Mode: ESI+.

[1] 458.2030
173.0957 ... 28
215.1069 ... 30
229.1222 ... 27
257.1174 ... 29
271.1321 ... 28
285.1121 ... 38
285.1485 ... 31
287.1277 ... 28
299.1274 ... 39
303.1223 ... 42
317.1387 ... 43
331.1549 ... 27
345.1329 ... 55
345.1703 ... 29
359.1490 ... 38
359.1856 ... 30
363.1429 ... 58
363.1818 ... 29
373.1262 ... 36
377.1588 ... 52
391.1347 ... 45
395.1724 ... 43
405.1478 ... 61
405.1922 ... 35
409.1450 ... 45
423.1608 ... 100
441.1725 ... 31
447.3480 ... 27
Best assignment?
Composition C21H32NO10+; not identified further. This scan alone may not settle the call. tR 6.2 min.

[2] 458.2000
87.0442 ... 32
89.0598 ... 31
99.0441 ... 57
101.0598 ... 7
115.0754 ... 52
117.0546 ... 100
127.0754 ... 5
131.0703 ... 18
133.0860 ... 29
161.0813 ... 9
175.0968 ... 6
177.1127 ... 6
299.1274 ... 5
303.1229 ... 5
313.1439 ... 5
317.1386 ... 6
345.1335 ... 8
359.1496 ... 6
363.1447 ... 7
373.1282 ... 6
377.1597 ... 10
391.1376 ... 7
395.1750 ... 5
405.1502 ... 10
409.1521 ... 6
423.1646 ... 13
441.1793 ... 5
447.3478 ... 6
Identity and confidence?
Likely formula C21H28O10 ([M+NH4]+, ion C21H32NO10+). Estimated probability 0.88. tR 5.6 min.
Peak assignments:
  87.0442: C4H7O2+
  89.0598: C4H9O2+
  99.0441: C5H7O2+
  101.0598: C5H9O2+
  115.0754: C6H11O2+
  117.0546: C5H9O3+
  127.0754: C7H11O2+
  131.0703: C6H11O3+
  133.0860: C6H13O3+
  161.0813: C7H13O4+
  175.0968: C8H15O4+
  177.1127: C8H17O4+
  299.1274: C18H19O4+
  313.1439: C19H21O4+
  317.1386: C18H21O5+
  345.1335: C19H21O6+
  359.1496: C20H23O6+ (loss of CH9NO4)
  363.1447: C19H23O7+ (loss of C2H9NO3)
  373.1282: C20H21O7+ (loss of CH11NO3)
  377.1597: C20H25O7+ (loss of CH7NO3)
  423.1646: C21H27O9+ (loss of H2O + NH3)

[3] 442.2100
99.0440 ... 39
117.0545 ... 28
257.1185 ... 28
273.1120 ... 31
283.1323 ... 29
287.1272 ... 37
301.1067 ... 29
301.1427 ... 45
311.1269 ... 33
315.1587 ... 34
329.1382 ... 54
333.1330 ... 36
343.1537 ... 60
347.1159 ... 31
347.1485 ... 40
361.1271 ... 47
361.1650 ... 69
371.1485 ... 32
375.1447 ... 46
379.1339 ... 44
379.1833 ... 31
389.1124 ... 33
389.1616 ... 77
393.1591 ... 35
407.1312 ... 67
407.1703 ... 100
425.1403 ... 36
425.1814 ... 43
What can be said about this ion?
Low-mass fragments fit 117.0545 C5H9O3+, 99.0440 C5H7O2+. Formula: undetermined. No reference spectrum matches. tR 5.4 min.

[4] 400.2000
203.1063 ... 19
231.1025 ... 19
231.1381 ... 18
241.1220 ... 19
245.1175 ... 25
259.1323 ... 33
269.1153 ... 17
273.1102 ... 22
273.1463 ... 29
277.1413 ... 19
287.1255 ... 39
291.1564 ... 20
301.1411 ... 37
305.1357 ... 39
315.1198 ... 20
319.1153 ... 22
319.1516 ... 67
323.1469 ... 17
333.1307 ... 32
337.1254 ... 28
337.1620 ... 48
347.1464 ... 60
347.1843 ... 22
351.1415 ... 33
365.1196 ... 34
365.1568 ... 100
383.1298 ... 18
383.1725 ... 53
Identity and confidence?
Precursor loses NH3 to 383.1725. Formula: undetermined. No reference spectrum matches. tR 5.8 min.

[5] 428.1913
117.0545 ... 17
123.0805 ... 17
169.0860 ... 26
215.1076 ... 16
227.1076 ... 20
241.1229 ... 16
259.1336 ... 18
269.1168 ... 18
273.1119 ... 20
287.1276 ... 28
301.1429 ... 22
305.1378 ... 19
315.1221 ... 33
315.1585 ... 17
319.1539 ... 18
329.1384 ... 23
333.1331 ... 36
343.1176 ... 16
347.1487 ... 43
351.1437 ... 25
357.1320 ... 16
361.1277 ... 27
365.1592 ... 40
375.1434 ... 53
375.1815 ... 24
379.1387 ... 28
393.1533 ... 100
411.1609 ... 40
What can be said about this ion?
Likely formula C20H26O9 ([M+NH4]+, ion C20H30NO9+). Estimated probability 0.97. tR 5.6 min.
Peak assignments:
  117.0545: C5H9O3+
  123.0805: C8H11O+
  169.0860: C9H13O3+
  215.1076: C14H15O2+
  227.1076: C15H15O2+
  259.1336: C16H19O3+
  269.1168: C17H17O3+
  287.1276: C17H19O4+
  301.1429: C18H21O4+
  305.1378: C17H21O5+
  315.1221: C18H19O5+
  315.1585: C19H23O4+
  319.1539: C18H23O5+
  329.1384: C19H21O5+ (loss of CH9NO4)
  333.1331: C18H21O6+ (loss of C2H9NO3)
  343.1176: C19H19O6+ (loss of CH11NO3)
  347.1487: C19H23O6+ (loss of CH7NO3)
  351.1437: C18H23O7+ (loss of C2H7NO2)
  361.1277: C19H21O7+ (loss of CH9NO2)
  365.1592: C19H25O7+ (loss of CH5NO2)
  375.1434: C20H23O7+ (loss of 2 H2O + NH3)
  379.1387: C19H23O8+ (loss of CH7NO)

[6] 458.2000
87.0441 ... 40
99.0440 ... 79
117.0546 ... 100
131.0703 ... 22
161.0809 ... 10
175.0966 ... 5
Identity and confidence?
Low-mass fragments fit 161.0809 C7H13O4+, 131.0703 C6H11O3+, 117.0546 C5H9O3+, 99.0440 C5H7O2+, 87.0441 C4H7O2+. Tentative formulas, best first: C19H33NNaO10+ 0.34. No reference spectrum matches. tR 5.6 min.

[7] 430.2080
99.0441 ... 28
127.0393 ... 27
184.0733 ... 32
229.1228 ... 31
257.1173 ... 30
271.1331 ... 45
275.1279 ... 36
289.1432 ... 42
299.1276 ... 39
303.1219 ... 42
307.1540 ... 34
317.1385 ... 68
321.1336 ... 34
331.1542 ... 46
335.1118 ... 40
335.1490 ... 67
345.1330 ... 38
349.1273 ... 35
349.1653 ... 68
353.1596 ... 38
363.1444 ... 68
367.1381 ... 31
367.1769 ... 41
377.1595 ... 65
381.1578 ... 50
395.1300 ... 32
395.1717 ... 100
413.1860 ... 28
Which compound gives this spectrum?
Precursor loses H2O + NH3 to 395.1717. Low-mass fragments fit 127.0393 C6H7O3+, 99.0441 C5H7O2+. Formula: undetermined. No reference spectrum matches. tR 6.2 min.

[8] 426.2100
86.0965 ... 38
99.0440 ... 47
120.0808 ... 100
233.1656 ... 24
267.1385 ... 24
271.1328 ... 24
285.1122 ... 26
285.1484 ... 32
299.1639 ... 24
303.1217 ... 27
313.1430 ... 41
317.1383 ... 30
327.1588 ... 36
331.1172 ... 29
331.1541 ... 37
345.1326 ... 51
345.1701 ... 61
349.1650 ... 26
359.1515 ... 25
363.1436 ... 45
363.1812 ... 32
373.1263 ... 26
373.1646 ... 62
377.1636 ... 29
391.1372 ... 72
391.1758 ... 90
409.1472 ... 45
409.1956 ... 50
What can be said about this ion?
Low-mass fragments fit 120.0808 C8H10N+, 99.0440 C5H7O2+, 86.0965 C5H12N+. Possible markers: 120.0808 (phenylalanine immonium), 86.0965 (leucine or isoleucine immonium). Formula: undetermined. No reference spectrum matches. tR 5.9 min.

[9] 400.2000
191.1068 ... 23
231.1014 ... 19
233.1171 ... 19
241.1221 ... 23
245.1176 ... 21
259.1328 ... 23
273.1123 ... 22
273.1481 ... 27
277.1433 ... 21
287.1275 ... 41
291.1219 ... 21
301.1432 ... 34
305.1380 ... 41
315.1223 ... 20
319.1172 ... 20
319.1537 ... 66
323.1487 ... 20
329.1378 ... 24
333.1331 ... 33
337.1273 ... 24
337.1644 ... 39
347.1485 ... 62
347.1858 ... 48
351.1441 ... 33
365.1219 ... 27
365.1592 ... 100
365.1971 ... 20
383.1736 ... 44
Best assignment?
Precursor loses NH3 to 383.1736. Formula: undetermined. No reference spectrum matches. tR 5.7 min.

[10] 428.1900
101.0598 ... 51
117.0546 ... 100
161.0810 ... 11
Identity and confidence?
Likely formula C20H26O9 ([M+NH4]+, ion C20H30NO9+). This scan alone may not settle the call. Estimated probability 0.78. tR 5.9 min.
Peak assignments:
  101.0598: C5H9O2+
  117.0546: C5H9O3+
  161.0810: C7H13O4+

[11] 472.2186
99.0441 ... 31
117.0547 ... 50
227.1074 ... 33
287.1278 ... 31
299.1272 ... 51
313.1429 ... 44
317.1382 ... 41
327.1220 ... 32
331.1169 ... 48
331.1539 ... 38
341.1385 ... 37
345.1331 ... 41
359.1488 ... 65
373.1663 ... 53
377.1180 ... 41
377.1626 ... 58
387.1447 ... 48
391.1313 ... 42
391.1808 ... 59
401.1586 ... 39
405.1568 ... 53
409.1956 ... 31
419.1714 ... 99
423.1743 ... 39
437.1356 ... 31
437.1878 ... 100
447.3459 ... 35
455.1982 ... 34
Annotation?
Composition C22H34NO10+; not identified further. Estimated probability 0.97. tR 5.7 min.
Peak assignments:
  99.0441: C5H7O2+
  117.0547: C5H9O3+
  227.1074: C15H15O2+
  313.1429: C19H21O4+
  327.1220: C19H19O5+
  331.1539: C19H23O5+
  341.1385: C20H21O5+
  345.1331: C19H21O6+
  359.1488: C20H23O6+
  387.1447: C21H23O7+ (loss of CH11NO3)
  401.1586: C22H25O7+ (loss of H9NO3)
  419.1714: C22H27O8+ (loss of 2 H2O + NH3)

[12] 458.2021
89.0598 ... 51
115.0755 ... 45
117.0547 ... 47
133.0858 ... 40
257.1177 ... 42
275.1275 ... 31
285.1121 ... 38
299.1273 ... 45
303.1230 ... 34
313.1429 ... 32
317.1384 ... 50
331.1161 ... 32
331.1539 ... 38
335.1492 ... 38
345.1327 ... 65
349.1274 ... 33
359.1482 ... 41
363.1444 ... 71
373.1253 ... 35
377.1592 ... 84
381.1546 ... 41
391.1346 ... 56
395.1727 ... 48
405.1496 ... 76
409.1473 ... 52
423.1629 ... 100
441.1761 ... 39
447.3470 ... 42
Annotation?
Likely formula C21H28O10 ([M+NH4]+, ion C21H32NO10+). Estimated probability 0.95. tR 6.0 min.
Peak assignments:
  89.0598: C4H9O2+
  115.0755: C6H11O2+
  117.0547: C5H9O3+
  133.0858: C6H13O3+
  275.1275: C16H19O4+
  299.1273: C18H19O4+
  313.1429: C19H21O4+
  317.1384: C18H21O5+
  331.1539: C19H23O5+
  335.1492: C18H23O6+
  345.1327: C19H21O6+
  349.1274: C18H21O7+
  359.1482: C20H23O6+ (loss of CH9NO4)
  363.1444: C19H23O7+ (loss of C2H9NO3)
  377.1592: C20H25O7+ (loss of CH7NO3)
  381.1546: C19H25O8+ (loss of C2H7NO2)
  441.1761: C21H29O10+ (loss of NH3)

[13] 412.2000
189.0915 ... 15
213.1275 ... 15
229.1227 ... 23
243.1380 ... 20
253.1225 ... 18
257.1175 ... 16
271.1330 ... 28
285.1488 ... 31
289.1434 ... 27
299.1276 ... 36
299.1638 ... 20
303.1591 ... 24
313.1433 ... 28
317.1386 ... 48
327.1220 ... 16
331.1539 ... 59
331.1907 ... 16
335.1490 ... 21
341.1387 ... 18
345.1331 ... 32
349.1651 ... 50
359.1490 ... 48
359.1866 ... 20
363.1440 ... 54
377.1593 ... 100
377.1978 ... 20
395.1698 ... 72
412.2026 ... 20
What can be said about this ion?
Formula: undetermined. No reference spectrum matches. tR 6.3 min.

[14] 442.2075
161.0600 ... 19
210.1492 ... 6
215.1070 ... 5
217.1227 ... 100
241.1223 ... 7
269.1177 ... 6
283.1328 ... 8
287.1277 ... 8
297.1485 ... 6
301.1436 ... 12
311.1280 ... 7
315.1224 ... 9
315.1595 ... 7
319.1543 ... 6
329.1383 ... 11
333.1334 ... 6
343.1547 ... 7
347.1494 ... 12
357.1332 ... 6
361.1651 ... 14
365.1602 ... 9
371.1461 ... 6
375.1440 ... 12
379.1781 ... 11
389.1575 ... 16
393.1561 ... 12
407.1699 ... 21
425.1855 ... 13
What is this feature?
Likely formula C21H28O9 ([M+NH4]+, ion C21H32NO9+). Estimated probability 0.83. tR 6.2 min.
Peak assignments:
  161.0600: C10H9O2+
  210.1492: C12H20NO2+
  215.1070: C14H15O2+
  217.1227: C14H17O2+
  241.1223: C16H17O2+
  283.1328: C18H19O3+
  297.1485: C19H21O3+
  301.1436: C18H21O4+
  311.1280: C19H19O4+
  315.1224: C18H19O5+
  315.1595: C19H23O4+
  319.1543: C18H23O5+
  329.1383: C19H21O5+
  333.1334: C18H21O6+
  343.1547: C20H23O5+ (loss of CH9NO4)
  347.1494: C19H23O6+ (loss of C2H9NO3)
  357.1332: C20H21O6+ (loss of CH11NO3)
  361.1651: C20H25O6+ (loss of CH7NO3)
  365.1602: C19H25O7+ (loss of C2H7NO2)
  375.1440: C20H23O7+ (loss of CH9NO2)
  407.1699: C21H27O8+ (loss of H2O + NH3)

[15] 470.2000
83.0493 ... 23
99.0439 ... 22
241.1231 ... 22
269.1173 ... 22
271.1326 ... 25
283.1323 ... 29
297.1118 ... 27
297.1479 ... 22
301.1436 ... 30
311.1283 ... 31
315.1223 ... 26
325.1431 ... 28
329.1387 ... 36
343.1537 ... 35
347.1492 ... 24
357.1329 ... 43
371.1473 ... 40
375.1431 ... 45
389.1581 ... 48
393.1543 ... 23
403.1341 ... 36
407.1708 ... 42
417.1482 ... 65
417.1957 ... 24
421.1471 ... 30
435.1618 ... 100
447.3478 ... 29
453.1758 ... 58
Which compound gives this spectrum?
Likely formula C22H28O10 ([M+NH4]+, ion C22H32NO10+). Estimated probability 0.93. tR 5.7 min.
Peak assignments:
  83.0493: C5H7O+
  99.0439: C5H7O2+
  241.1231: C16H17O2+
  271.1326: C17H19O3+
  297.1479: C19H21O3+
  301.1436: C18H21O4+
  311.1283: C19H19O4+
  325.1431: C20H21O4+
  329.1387: C19H21O5+
  343.1537: C20H23O5+
  347.1492: C19H23O6+
  357.1329: C20H21O6+
  375.1431: C20H23O7+ (loss of C2H9NO3)
  393.1543: C20H25O8+ (loss of C2H7NO2)
  407.1708: C21H27O8+ (loss of CH5NO2)
  453.1758: C22H29O10+ (loss of NH3)

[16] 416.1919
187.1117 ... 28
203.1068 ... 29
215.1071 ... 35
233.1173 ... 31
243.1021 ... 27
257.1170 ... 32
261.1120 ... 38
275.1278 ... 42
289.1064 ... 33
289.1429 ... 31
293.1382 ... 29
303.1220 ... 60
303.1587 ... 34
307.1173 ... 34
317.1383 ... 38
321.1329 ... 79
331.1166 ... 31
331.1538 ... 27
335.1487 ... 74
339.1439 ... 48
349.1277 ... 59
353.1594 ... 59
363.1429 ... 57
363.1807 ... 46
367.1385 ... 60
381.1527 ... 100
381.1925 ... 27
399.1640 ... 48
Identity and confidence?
Likely formula C19H26O9 ([M+NH4]+, ion C19H30NO9+). Estimated probability 0.97. tR 6.1 min.
Peak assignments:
  187.1117: C13H15O+
  203.1068: C13H15O2+
  215.1071: C14H15O2+
  233.1173: C14H17O3+
  257.1170: C16H17O3+
  275.1278: C16H19O4+
  289.1064: C16H17O5+
  289.1429: C17H21O4+
  293.1382: C16H21O5+
  303.1220: C17H19O5+
  303.1587: C18H23O4+
  307.1173: C16H19O6+
  317.1383: C18H21O5+ (loss of CH9NO4)
  321.1329: C17H21O6+ (loss of C2H9NO3)
  335.1487: C18H23O6+ (loss of CH7NO3)
  339.1439: C17H23O7+ (loss of C2H7NO2)
  349.1277: C18H21O7+ (loss of CH9NO2)
  353.1594: C18H25O7+ (loss of CH5NO2)
  363.1429: C19H23O7+ (loss of 2 H2O + NH3)
  367.1385: C18H23O8+ (loss of CH7NO)
  399.1640: C19H27O9+ (loss of NH3)

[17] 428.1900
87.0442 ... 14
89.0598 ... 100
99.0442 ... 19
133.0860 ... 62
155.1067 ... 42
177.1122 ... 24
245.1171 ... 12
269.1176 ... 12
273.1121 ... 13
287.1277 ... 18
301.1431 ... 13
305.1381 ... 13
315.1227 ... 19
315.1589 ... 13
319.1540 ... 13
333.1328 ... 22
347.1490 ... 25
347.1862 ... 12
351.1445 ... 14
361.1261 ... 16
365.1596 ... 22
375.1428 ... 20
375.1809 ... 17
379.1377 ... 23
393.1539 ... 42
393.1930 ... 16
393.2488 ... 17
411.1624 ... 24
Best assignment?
Ion formula probably C20H30NO9+. This scan alone may not settle the call. Estimated probability 0.72. tR 6.0 min.
Peak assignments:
  87.0442: C4H7O2+
  89.0598: C4H9O2+
  99.0442: C5H7O2+
  133.0860: C6H13O3+
  155.1067: C9H15O2+
  177.1122: C8H17O4+
  245.1171: C15H17O3+
  269.1176: C17H17O3+
  287.1277: C17H19O4+
  301.1431: C18H21O4+
  305.1381: C17H21O5+
  315.1227: C18H19O5+
  315.1589: C19H23O4+
  319.1540: C18H23O5+
  333.1328: C18H21O6+ (loss of C2H9NO3)
  347.1490: C19H23O6+ (loss of CH7NO3)
  351.1445: C18H23O7+ (loss of C2H7NO2)
  365.1596: C19H25O7+ (loss of CH5NO2)
  393.1539: C20H25O8+ (loss of H2O + NH3)

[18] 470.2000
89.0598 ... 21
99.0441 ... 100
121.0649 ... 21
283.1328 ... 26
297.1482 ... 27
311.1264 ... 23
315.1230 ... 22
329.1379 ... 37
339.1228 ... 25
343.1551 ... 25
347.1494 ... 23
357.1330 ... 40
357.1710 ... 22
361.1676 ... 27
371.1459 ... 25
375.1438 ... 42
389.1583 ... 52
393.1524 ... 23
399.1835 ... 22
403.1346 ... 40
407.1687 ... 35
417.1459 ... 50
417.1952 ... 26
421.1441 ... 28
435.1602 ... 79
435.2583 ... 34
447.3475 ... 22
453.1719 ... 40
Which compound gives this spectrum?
Likely formula C22H28O10 ([M+NH4]+, ion C22H32NO10+). tR 5.9 min.

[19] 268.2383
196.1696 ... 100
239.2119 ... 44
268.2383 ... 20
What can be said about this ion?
Tentative formulas, best first: C15H30N3O+ 0.85. If C15H30N3O+: fragment formulas: 239.2119 C14H27N2O+, 196.1696 C12H22NO+. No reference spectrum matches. tR 6.1 min.

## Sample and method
Source given for the study: environmental samples
Acquired on: Q Exactive
Run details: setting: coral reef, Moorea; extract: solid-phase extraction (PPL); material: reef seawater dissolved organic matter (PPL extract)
Data set: Environmental Metabolomics from coral reef DOM from Moorea
